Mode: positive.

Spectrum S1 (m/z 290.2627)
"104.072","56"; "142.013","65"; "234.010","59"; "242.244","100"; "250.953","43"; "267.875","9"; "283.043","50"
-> Not annotated. Retention time: 284 s.

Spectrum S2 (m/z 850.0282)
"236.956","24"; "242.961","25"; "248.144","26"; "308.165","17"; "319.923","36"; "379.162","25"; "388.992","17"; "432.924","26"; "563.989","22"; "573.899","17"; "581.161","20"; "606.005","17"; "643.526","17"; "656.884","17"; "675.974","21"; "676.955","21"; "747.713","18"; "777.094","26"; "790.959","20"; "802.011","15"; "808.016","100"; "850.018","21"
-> Neutral losses: C2H2O to 808.016, C3H9N to 790.959. Retention time: 332 s.

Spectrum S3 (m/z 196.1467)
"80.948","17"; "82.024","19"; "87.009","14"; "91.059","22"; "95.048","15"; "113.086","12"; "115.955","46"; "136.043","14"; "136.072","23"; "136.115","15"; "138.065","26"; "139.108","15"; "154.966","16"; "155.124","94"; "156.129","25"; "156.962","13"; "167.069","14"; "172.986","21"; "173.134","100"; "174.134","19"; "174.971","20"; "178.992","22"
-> No confident match or formula. Retention time: 335 s.

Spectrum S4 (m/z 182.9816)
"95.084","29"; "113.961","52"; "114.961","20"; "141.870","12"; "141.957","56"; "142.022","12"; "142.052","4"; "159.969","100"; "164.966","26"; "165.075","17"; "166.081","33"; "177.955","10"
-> Reads as inorganic or metal-containing ion. This scan alone may not settle the call. Retention time: 380 s.

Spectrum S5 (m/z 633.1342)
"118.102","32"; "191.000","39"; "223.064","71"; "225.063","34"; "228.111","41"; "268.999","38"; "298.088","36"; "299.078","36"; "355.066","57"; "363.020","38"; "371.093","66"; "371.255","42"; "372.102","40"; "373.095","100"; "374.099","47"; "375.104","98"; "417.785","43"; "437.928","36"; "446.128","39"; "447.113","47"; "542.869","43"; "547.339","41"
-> Ion formula probably C27H30NaO16+. This scan alone may not settle the call. Retention time: 494 s.
Peak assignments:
  299.078 C13H15O8+
  268.999 C3H9O14+
  225.063 C7H13O8+

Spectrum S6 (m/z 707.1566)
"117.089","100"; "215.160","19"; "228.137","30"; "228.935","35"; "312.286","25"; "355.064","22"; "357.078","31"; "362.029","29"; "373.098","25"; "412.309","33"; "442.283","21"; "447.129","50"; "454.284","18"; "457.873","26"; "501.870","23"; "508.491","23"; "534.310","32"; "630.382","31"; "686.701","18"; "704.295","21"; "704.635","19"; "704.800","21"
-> Not annotated. Retention time: 524 s.

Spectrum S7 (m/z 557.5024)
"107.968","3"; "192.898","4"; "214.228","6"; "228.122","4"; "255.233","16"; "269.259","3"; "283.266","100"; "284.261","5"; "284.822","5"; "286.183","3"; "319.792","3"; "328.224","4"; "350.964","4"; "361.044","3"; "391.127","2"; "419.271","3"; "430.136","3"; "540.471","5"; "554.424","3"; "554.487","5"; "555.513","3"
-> Tentative formulas, best first: C36H65N2O2+, score 0.49. Retention time: 547 s.

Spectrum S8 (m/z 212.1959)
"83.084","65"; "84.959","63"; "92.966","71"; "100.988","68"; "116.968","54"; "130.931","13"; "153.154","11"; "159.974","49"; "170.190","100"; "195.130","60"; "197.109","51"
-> Unknown. Retention time: 598 s.

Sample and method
Mass spectrometer: maXis
This injection: run type: blank
Study: skin swabs
Tags: skin swabs, lesions
Repository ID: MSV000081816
